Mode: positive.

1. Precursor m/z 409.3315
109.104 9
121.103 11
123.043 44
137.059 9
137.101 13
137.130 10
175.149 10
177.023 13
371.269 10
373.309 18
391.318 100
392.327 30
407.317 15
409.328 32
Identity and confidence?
Best ion formula, uncertain: C25H45O4+. Elutes at 8.1 min.

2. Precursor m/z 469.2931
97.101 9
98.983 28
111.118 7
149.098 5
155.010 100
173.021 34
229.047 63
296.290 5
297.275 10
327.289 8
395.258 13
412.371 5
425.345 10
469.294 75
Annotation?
A weak lead: LPG O-16:1, C22H45O8P, [M+H]+. This scan alone may not settle the call. Elutes at 8.1 min.
Fragment ions: 469.294 = C22H46O8P+ precursor; 327.289 = C20H39O3+; 229.047 = C6H14O7P+; 173.021 = C3H10O6P+; 155.010 = C3H8O5P+; 98.983 = H4O4P+; 97.101 = C7H13+

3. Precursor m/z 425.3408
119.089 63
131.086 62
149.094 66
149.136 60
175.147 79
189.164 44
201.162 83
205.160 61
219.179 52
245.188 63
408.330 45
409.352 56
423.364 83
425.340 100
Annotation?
Best ion formula, uncertain: C29H45O2+. Elutes at 8.1 min.

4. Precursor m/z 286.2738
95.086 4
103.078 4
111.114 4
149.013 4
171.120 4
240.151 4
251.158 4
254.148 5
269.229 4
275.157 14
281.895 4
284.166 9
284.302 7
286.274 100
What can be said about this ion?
Best ion formula, uncertain: C17H36NO2+. Elutes at 8.1 min.

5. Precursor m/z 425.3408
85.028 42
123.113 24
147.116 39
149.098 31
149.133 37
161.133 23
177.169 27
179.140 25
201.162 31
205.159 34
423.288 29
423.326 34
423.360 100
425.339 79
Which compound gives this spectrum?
Best ion formula, uncertain: C29H45O2+. Much of the strong signal is not assigned to this ion. Elutes at 8.1 min.

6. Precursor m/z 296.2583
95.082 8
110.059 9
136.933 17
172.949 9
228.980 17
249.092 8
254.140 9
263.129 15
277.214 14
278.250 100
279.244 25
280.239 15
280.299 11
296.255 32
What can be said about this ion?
Ion formula C18H34NO2+; adduct and structure open. Elutes at 8.1 min.

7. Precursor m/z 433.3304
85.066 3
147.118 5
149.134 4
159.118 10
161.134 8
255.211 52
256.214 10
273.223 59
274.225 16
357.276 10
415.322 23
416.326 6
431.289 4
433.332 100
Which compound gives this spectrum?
Ion formula C27H45O4+; adduct and structure open. This scan alone may not settle the call. Elutes at 8.2 min.

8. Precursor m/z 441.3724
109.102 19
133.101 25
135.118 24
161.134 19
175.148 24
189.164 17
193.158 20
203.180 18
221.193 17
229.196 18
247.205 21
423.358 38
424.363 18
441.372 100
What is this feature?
Ion formula C30H49O2+; adduct and structure open. Likely class: Prenol lipids. Elutes at 8.2 min.
Fragment ions: 441.372 = C30H49O2+ precursor; 247.205 = C17H27O+; 229.196 = C17H25+; 193.158 = C13H21O+; 189.164 = C14H21+; 175.148 = C13H19+; 133.101 = C10H13+; 109.102 = C8H13+

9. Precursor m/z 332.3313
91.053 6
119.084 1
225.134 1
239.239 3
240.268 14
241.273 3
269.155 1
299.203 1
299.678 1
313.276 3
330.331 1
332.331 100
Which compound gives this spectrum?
Tentatively Benzyl-dimethyl-tetradecylammonium, CCCCCCCCCCCCCC[N+](C)(C)Cc1ccccc1 or a related isomer (C23H42N, [M]+). Likely class: Benzene and substituted derivatives. This scan alone may not settle the call. Elutes at 8.2 min.
Candidates, with the chance of each: Benzyl-dimethyl-tetradecylammonium, CCCCCCCCCCCCCC[N+](C)(C)Cc1ccccc1 as [M]+ (0.54); N-benzylhexadecan-1-amine, CCCCCCCCCCCCCCCCNCc1ccccc1 as [M+H]+ (0.05); N-benzyl-14-methylpentadecan-1-amine, CC(C)CCCCCCCCCCCCCNCc1ccccc1 as [M+H]+ (0.04); not listed (0.37)
Fragment ions: 332.331 = C23H42N+ precursor; 240.268 = C16H34N+

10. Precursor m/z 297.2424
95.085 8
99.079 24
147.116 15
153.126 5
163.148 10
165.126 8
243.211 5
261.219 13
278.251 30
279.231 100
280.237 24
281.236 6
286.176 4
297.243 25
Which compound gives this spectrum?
Ion formula C18H33O3+; adduct and structure open. This scan alone may not settle the call. Elutes at 8.2 min.
Fragment ions: 297.243 = C18H33O3+ precursor; 279.231 = C18H31O2+; 243.211 = C18H27+; 163.148 = C12H19+; 147.116 = C11H15+; 99.079 = C6H11O+; 95.085 = C7H11+

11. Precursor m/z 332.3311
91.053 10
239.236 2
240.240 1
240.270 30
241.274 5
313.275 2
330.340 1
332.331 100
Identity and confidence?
Ion formula C23H42N+; adduct and structure open. This scan alone may not settle the call. Elutes at 8.2 min.

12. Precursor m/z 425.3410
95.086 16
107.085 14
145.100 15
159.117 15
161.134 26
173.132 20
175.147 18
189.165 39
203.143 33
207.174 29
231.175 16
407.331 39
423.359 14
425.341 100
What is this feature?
C29H45O2+; most likely C29H44O2 as [M+H]+. No structure assigned. Elutes at 8.2 min.
Fragment ions: 425.341 = C29H45O2+ precursor; 407.331 = C29H43O+; 231.175 = C16H23O+; 207.174 = C14H23O+; 203.143 = C14H19O+; 175.147 = C13H19+; 173.132 = C13H17+; 159.117 = C12H15+; 107.085 = C8H11+; 95.086 = C7H11+

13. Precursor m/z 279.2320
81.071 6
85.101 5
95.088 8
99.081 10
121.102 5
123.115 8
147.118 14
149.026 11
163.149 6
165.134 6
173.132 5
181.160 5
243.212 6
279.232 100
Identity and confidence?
Ion formula C18H31O2+; adduct and structure open. Possibly formed in the source. Elutes at 8.2 min.

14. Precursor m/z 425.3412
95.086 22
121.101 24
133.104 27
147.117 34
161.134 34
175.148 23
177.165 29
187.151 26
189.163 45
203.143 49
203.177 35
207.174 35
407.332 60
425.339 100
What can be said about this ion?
C29H45O2+; most likely C29H44O2 as [M+H]+. No structure assigned. Elutes at 8.2 min.
Fragment ions: 425.339 = C29H45O2+ precursor; 407.332 = C29H43O+; 207.174 = C14H23O+; 203.143 = C14H19O+; 189.163 = C14H21+; 177.165 = C13H21+; 175.148 = C13H19+; 147.117 = C11H15+; 121.101 = C9H13+; 95.086 = C7H11+

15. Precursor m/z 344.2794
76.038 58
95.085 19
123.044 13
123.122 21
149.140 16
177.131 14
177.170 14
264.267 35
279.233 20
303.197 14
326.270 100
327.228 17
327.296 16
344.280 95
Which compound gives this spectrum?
Ion formula C19H38NO4+; adduct and structure open. Elutes at 8.2 min.

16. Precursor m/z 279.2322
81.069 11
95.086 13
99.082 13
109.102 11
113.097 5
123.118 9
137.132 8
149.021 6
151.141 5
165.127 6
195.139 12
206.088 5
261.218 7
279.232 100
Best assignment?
Ion formula C18H31O2+; adduct and structure open. Possibly formed in the source. Elutes at 8.2 min.

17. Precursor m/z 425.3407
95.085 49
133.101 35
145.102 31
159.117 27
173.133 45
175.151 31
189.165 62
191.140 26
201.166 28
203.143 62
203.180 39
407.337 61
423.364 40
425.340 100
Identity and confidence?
Ion formula C29H45O2+; adduct and structure open. This scan alone may not settle the call. Elutes at 8.2 min.
Fragment ions: 425.340 = C29H45O2+ precursor; 203.180 = C15H23+; 203.143 = C14H19O+; 189.165 = C14H21+; 159.117 = C12H15+; 145.102 = C11H13+; 133.101 = C10H13+; 95.085 = C7H11+

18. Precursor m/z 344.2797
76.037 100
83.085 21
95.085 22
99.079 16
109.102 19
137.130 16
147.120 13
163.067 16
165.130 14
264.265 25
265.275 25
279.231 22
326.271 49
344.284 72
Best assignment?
Fragments with one fitting formula: 95.085 C7H11+. Elutes at 8.3 min.

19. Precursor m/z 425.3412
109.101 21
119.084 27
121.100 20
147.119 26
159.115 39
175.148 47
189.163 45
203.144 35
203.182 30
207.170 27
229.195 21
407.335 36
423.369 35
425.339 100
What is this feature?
Fragments with one fitting formula: 109.101 C8H13+. Elutes at 8.3 min.

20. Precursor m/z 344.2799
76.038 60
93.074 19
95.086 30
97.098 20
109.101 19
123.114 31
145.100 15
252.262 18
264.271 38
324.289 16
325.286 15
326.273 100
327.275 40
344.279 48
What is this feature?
Ion formula C19H38NO4+; adduct and structure open. Elutes at 8.3 min.

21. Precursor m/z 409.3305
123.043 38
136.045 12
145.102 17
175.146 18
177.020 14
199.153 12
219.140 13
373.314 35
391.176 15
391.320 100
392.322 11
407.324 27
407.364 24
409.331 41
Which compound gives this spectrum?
Ion formula C25H45O4+; adduct and structure open. Elutes at 8.3 min.

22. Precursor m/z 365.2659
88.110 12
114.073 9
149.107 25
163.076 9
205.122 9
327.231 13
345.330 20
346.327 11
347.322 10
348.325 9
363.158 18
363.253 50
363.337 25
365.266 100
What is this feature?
Fragments with one fitting formula: 149.107 C9H13N2+. Elutes at 8.3 min.

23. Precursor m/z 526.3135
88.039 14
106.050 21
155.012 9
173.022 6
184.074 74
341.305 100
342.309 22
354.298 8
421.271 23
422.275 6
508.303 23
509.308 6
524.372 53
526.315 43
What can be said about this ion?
A weak lead: LPS 18:0, C24H48NO9P, [M+H]+. Elutes at 8.3 min.
Fragment ions: 526.315 = C24H49NO9P+ precursor; 508.303 = C24H47NO8P+; 421.271 = C21H42O6P+; 341.305 = C21H41O3+; 184.074 = C5H15NO4P+; 106.050 = C3H8NO3+; 88.039 = C3H6NO2+

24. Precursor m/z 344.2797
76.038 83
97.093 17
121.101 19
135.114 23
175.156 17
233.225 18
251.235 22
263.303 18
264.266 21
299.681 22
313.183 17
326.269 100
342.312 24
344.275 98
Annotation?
Precursor loses H2O to 326.269. Ranked ion formulas (unconfirmed): C19H38NO4+, score 0.87. The first would be C19H37NO4 as [M+H]+. Under C19H38NO4+: assigned ions: 326.269 C19H36NO3+, 121.101 C9H13+, 76.038 C2H6NO2+. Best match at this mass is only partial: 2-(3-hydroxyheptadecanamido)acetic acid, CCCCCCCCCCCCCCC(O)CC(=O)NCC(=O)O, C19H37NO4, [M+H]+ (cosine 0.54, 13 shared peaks). Elutes at 8.3 min.

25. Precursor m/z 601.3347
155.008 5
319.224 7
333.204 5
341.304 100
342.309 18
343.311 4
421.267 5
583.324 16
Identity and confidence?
Likely the lipid LPI 18:0 (C27H53O12P, [M+H]+). This scan alone may not settle the call. Elutes at 8.3 min.
Fragment ions: 583.324 = C27H52O11P+; 341.304 = C21H41O3+

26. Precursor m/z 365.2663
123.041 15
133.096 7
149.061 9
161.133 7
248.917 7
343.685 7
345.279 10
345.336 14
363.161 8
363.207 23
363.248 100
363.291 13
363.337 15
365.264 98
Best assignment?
Best ion formula, uncertain: C20H38NaO4+. Another ion of the same compound would help confirm this. Elutes at 8.3 min.

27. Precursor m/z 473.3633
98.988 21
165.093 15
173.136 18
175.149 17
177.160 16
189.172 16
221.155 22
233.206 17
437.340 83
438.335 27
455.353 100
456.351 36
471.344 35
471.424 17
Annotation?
Ion formula C30H49O4+; adduct and structure open. Elutes at 8.3 min.

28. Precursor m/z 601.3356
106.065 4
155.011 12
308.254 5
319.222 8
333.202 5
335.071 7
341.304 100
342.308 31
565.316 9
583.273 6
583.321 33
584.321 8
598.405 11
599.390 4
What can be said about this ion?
Likely the lipid LPI 18:0 (C27H53O12P, [M+H]+). This scan alone may not settle the call. Elutes at 8.3 min.
Fragment ions: 583.321 = C27H52O11P+; 341.304 = C21H41O3+; 155.011 = C3H8O5P+

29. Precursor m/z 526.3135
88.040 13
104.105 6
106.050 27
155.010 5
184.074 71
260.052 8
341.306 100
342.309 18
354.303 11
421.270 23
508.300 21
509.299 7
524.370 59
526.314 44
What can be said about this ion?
Likely the lipid LPS 18:0 (C24H48NO9P, [M+H]+). Elutes at 8.3 min.
Fragment ions: 526.314 = C24H49NO9P+ precursor; 421.270 = C21H42O6P+; 341.306 = C21H41O3+; 260.052 = C6H15NO8P+; 184.074 = C5H15NO4P+; 155.010 = C3H8O5P+; 106.050 = C3H8NO3+; 88.040 = C3H6NO2+

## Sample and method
Organism or sample type: Mus musculus
Mass spectrometer: maXis
Preparation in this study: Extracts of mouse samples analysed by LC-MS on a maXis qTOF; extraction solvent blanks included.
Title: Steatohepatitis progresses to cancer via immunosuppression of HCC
Tags: HCC, NAFLD, NASH
Repository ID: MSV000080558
